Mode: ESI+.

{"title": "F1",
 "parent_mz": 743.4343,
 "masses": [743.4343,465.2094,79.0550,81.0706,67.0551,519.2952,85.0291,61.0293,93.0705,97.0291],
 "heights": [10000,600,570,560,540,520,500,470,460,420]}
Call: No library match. No confident formula. By mass alone: 97.0291 C5H5O2+, 93.0705 C7H9+. Collision energy 27.5.

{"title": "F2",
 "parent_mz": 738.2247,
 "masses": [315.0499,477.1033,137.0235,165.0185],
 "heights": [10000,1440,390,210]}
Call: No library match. Candidate ion formulas, none certain: C33H40NO18+, score 0.89. The first would be C33H36O18 as [M+NH4]+. Under C33H40NO18+: fragments: 477.1033 C22H21O12+, 315.0499 C16H11O7+. Collision energy 27.5.

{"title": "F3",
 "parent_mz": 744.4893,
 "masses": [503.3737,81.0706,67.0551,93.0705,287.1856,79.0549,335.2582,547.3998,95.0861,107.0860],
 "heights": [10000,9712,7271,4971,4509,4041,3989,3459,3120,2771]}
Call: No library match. No confident formula. By mass alone: 107.0860 C8H11+, 95.0861 C7H11+, 93.0705 C7H9+. Collision energy 27.5.

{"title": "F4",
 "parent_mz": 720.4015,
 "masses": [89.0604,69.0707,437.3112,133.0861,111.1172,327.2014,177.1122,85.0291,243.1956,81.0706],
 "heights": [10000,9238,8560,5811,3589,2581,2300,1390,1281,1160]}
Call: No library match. No confident formula. By mass alone: 133.0861 C6H13O3+, 111.1172 C8H15+, 89.0604 C4H9O2+, 85.0291 C4H5O2+. Collision energy 27.5.

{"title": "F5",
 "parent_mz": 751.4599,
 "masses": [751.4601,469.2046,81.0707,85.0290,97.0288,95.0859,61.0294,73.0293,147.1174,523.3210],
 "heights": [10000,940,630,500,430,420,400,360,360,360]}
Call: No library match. No confident formula. By mass alone: 147.1174 C11H15+, 97.0288 C5H5O2+, 95.0859 C7H11+, 85.0290 C4H5O2+. Collision energy 27.5.

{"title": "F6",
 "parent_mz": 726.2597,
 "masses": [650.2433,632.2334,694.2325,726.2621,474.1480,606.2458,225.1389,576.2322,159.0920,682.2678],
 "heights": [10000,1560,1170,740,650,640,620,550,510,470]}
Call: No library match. Candidate ion formulas, none certain: C27H45N5O16P+, score 0.14. By mass alone: 159.0920 C10H11N2+. Collision energy 27.5.

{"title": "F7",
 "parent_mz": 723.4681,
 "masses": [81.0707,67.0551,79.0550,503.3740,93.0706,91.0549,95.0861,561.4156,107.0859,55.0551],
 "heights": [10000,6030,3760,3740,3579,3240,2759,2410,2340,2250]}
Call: Ion formula probably C40H67O11+. Collision energy 27.5.
Annotated peaks: 561.4156: C34H57O6+ (loss of C6H10O5); 503.3740: C31H51O5+; 107.0859: C8H11+; 95.0861: C7H11+; 93.0706: C7H9+; 91.0549: C7H7+; 81.0707: C6H9+; 79.0550: C6H7+; 67.0551: C5H7+; 55.0551: C4H7+

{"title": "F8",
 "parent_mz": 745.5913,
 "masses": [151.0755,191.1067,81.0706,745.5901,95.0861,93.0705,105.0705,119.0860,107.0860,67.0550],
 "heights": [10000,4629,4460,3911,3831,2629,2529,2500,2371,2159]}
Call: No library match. No confident formula. By mass alone: 119.0860 C9H11+, 107.0860 C8H11+, 105.0705 C8H9+, 95.0861 C7H11+, 93.0705 C7H9+. Collision energy 27.5.

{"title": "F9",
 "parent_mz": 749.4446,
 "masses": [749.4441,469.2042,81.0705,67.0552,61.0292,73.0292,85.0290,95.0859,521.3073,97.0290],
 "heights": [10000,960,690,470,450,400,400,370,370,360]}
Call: Likely formula C39H66O12 ([M+Na]+, ion C39H66NaO12+). Collision energy 27.5.
Annotated peaks: 749.4441: C39H66NaO12+ precursor; 469.2042: C21H34NaO10+; 97.0290: C5H5O2+; 95.0859: C7H11+; 85.0290: C4H5O2+; 81.0705: C6H9+; 73.0292: C3H5O2+; 67.0552: C5H7+; 61.0292: C2H5O2+

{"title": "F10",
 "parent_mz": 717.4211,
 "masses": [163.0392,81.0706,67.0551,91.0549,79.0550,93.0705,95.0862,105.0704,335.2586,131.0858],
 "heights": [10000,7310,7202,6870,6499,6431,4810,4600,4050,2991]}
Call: Ion formula probably C40H61O11+. Collision energy 27.5.
Annotated peaks: 335.2586: C21H35O3+; 163.0392: C9H7O3+; 131.0858: C10H11+; 105.0704: C8H9+; 95.0862: C7H11+; 93.0705: C7H9+; 91.0549: C7H7+; 81.0706: C6H9+; 79.0550: C6H7+; 67.0551: C5H7+

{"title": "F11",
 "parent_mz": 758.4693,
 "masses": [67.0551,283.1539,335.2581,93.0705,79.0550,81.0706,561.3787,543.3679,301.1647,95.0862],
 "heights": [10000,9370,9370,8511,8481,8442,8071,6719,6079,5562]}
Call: Likely formula C39H64O13 ([M+NH4]+, ion C39H68NO13+). Collision energy 27.5.
Annotated peaks: 561.3787: C33H53O7+ (loss of C6H15NO6); 335.2581: C21H35O3+; 301.1647: C15H25O6+; 283.1539: C15H23O5+; 95.0862: C7H11+; 93.0705: C7H9+; 81.0706: C6H9+; 79.0550: C6H7+; 67.0551: C5H7+

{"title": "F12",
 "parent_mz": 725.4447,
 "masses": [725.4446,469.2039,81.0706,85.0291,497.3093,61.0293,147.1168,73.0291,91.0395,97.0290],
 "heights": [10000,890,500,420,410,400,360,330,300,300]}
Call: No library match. No confident formula. By mass alone: 147.1168 C11H15+, 97.0290 C5H5O2+, 91.0395 C3H7O3+, 85.0291 C4H5O2+. Collision energy 27.5.

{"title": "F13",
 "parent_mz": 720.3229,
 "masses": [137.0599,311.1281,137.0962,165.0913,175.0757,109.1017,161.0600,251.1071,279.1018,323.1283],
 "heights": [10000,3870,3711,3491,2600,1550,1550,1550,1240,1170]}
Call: Ion formula probably C36H50NO14+. Collision energy 27.5.
Annotated peaks: 323.1283: C20H19O4+; 311.1281: C19H19O4+; 279.1018: C18H15O3+; 251.1071: C17H15O2+; 175.0757: C11H11O2+; 165.0913: C10H13O2+; 161.0600: C10H9O2+; 137.0962: C9H13O+; 137.0599: C8H9O2+; 109.1017: C8H13+

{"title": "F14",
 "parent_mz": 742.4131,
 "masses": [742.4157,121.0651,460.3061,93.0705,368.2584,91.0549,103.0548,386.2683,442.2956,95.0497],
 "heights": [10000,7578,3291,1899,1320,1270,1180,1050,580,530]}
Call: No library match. Candidate ion formulas, none certain: C39H61NNaO11+, score 0.17. By mass alone: 121.0651 C8H9O+, 103.0548 C8H7+, 95.0497 C6H7O+, 93.0705 C7H9+, 91.0549 C7H7+. Collision energy 27.5.

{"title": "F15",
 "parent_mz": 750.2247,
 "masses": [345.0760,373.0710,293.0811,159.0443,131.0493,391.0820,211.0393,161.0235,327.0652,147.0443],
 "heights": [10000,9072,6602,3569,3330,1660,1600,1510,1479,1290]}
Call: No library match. Candidate ion formulas, none certain: C34H40NO18+, score 0.88. Under C34H40NO18+: fragments: 391.0820 C22H15O7+, 373.0710 C22H13O6+, 345.0760 C21H13O5+, 327.0652 C21H11O4+, 293.0811 C18H13O4+, 211.0393 C13H7O3+, 161.0235 C9H5O3+, 159.0443 C10H7O2+, 147.0443 C9H7O2+, 131.0493 C9H7O+. Collision energy 27.5.

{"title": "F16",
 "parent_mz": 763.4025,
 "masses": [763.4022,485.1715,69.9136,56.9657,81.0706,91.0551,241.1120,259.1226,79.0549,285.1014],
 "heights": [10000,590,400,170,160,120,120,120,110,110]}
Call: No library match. No confident formula. By mass alone: 81.0706 C6H9+. Collision energy 27.5.

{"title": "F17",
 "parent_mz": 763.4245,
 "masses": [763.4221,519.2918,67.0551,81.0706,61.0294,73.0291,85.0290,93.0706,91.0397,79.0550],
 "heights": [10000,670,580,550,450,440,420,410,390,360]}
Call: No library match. No confident formula. By mass alone: 85.0290 C4H5O2+. Collision energy 27.5.

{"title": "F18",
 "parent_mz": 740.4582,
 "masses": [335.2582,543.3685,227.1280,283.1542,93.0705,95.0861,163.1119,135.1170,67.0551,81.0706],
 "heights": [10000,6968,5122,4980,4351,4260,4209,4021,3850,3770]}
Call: Ion formula probably C39H66NO12+. Collision energy 27.5.
Annotated peaks: 543.3685: C33H51O6+ (loss of C6H15NO6); 335.2582: C21H35O3+; 283.1542: C15H23O5+; 227.1280: C12H19O4+; 163.1119: C11H15O+; 135.1170: C10H15+; 95.0861: C7H11+; 93.0705: C7H9+; 81.0706: C6H9+; 67.0551: C5H7+

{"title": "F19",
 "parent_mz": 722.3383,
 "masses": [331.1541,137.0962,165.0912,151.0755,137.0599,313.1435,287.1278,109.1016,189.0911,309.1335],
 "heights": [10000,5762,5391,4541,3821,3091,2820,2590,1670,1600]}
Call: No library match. Candidate ion formulas, none certain: C36H52NO14+, score 0.64. The first would be C36H48O14 as [M+NH4]+. Under C36H52NO14+: fragment formulas: 331.1541 C19H23O5+, 313.1435 C19H21O4+, 309.1335 C16H21O6+, 287.1278 C17H19O4+, 189.0911 C12H13O2+, 165.0912 C10H13O2+, 151.0755 C9H11O2+, 137.0962 C9H13O+, 137.0599 C8H9O2+, 109.1016 C8H13+. Collision energy 27.5.

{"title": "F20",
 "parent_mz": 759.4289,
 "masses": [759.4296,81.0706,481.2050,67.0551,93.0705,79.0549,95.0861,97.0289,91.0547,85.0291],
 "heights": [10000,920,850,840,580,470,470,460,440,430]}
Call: Likely formula C40H64O12 ([M+Na]+, ion C40H64NaO12+). Collision energy 27.5.
Annotated peaks: 759.4296: C40H64NaO12+ precursor; 481.2050: C22H34NaO10+; 97.0289: C5H5O2+; 95.0861: C7H11+; 93.0705: C7H9+; 91.0547: C7H7+; 85.0291: C4H5O2+; 81.0706: C6H9+; 79.0549: C6H7+; 67.0551: C5H7+

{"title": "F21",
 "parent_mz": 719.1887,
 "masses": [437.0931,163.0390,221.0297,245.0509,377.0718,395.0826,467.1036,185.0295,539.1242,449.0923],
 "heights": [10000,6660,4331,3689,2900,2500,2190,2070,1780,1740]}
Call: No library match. Candidate ion formulas, none certain: C26H39O23+, score 0.78; C27H35N4O19+, score 0.19. The first would be C26H38O23 as [M+H]+. Under C26H39O23+: main product ions: 539.1242 C20H27O17+, 467.1036 C17H23O15+, 449.0923 C17H21O14+, 437.0931 C16H21O14+, 395.0826 C14H19O13+, 377.0718 C14H17O12+, 245.0509 C6H13O10+, 221.0297 C7H9O8+, 185.0295 C4H9O8+, 163.0390 C9H7O3+. Mass differences fit C12H20O10 to 395.0826. Collision energy 27.5.

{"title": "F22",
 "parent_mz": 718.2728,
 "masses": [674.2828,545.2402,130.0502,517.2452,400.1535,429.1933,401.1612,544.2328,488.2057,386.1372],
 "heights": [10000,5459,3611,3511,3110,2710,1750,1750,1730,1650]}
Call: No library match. Candidate ion formulas, none certain: C35H44NO15+, score 0.25. Mass differences fit CO2 to 674.2828. By mass alone: 130.0502 C5H8NO3+. Collision energy 27.5.

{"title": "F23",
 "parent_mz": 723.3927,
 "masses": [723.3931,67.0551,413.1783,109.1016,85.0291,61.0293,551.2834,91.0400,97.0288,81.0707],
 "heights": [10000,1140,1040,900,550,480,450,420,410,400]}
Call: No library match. No confident formula. By mass alone: 109.1016 C8H13+, 97.0288 C5H5O2+. Collision energy 27.5.

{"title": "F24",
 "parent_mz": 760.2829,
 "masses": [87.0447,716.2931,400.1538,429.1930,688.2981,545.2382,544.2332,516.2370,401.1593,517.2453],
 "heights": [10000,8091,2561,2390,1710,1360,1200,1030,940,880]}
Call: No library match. No confident formula. Mass differences fit CO2 to 716.2931. By mass alone: 87.0447 C4H7O2+. Collision energy 27.5.

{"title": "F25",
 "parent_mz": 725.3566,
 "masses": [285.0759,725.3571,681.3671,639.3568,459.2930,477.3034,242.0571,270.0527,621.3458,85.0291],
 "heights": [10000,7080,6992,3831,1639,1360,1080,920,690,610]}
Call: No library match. No confident formula. Mass differences fit CO2 to 681.3671, C3H2O3 to 639.3568. By mass alone: 85.0291 C4H5O2+. Collision energy 27.5.

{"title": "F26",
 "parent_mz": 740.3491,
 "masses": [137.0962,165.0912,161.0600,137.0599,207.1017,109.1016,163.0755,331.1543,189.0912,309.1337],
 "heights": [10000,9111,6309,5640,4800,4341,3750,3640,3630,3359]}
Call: Ion formula probably C36H54NO15+. Collision energy 27.5.
Annotated peaks: 331.1543: C19H23O5+; 309.1337: C16H21O6+; 207.1017: C12H15O3+; 189.0912: C12H13O2+; 165.0912: C10H13O2+; 163.0755: C10H11O2+; 161.0600: C10H9O2+; 137.0962: C9H13O+; 137.0599: C8H9O2+; 109.1016: C8H13+

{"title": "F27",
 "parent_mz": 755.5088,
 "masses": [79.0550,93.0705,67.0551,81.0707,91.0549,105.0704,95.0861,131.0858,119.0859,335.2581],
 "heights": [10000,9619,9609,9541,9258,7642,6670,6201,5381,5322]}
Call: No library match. No confident formula. By mass alone: 131.0858 C10H11+, 119.0859 C9H11+, 105.0704 C8H9+, 95.0861 C7H11+, 93.0705 C7H9+, 91.0549 C7H7+. Collision energy 27.5.

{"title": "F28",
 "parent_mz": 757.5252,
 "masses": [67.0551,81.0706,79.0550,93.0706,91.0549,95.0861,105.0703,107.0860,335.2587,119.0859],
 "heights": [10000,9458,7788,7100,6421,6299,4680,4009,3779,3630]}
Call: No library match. No confident formula. By mass alone: 119.0859 C9H11+, 107.0860 C8H11+, 105.0703 C8H9+, 95.0861 C7H11+, 91.0549 C7H7+. Collision energy 27.5.

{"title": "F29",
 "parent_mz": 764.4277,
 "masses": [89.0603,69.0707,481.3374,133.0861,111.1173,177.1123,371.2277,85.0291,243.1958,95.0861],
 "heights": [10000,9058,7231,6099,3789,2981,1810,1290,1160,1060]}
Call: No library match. No confident formula. By mass alone: 133.0861 C6H13O3+, 111.1173 C8H15+, 95.0861 C7H11+, 89.0603 C4H9O2+, 85.0291 C4H5O2+. Collision energy 27.5.

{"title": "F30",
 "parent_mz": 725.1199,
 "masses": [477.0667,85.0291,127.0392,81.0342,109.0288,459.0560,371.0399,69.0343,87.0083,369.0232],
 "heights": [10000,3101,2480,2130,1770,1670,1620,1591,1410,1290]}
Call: Ion formula probably C30H29O21+. Collision energy 27.5.
Annotated peaks: 477.0667: C21H17O13+; 459.0560: C21H15O12+; 371.0399: C18H11O9+; 127.0392: C6H7O3+; 109.0288: C6H5O2+; 87.0083: C3H3O3+; 85.0291: C4H5O2+; 81.0342: C5H5O+; 69.0343: C4H5O+

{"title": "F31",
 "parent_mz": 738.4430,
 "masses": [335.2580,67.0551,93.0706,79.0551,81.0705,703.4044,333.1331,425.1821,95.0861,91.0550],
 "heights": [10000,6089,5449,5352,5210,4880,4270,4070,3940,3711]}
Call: Ion formula probably C39H64NO12+. Collision energy 27.5.
Annotated peaks: 703.4044: C39H59O11+ (loss of H2O + NH3); 425.1821: C21H29O9+; 335.2580: C21H35O3+; 333.1331: C18H21O6+; 95.0861: C7H11+; 93.0706: C7H9+; 91.0550: C7H7+; 81.0705: C6H9+; 79.0551: C6H7+; 67.0551: C5H7+

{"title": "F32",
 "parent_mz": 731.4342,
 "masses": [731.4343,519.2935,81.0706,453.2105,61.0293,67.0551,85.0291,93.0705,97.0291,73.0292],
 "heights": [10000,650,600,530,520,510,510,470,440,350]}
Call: Likely formula C39H64O11 ([M+Na]+, ion C39H64NaO11+). Collision energy 27.5.
Annotated peaks: 731.4343: C39H64NaO11+ precursor; 519.2935: C27H44NaO8+; 453.2105: C21H34NaO9+; 97.0291: C5H5O2+; 93.0705: C7H9+; 85.0291: C4H5O2+; 81.0706: C6H9+; 73.0292: C3H5O2+; 67.0551: C5H7+; 61.0293: C2H5O2+

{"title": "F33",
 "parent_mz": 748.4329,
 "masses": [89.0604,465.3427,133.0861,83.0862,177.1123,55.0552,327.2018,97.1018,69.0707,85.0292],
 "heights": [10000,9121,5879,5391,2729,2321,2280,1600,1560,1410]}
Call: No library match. Candidate ion formulas, none certain: C33H66NO17+, score 0.41. By mass alone: 133.0861 C6H13O3+, 97.1018 C7H13+, 89.0604 C4H9O2+. Collision energy 27.5.

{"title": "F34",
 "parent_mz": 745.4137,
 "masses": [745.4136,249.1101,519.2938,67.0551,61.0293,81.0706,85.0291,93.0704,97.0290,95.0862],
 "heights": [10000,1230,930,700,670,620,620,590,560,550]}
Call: Likely formula C39H62O12 ([M+Na]+, ion C39H62NaO12+). Collision energy 27.5.
Annotated peaks: 745.4136: C39H62NaO12+ precursor; 519.2938: C27H44NaO8+; 249.1101: C12H18NaO4+; 97.0290: C5H5O2+; 95.0862: C7H11+; 93.0704: C7H9+; 85.0291: C4H5O2+; 81.0706: C6H9+; 67.0551: C5H7+; 61.0293: C2H5O2+

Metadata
Source given for the study: Ficus carica
Instrument: Q Exactive
Data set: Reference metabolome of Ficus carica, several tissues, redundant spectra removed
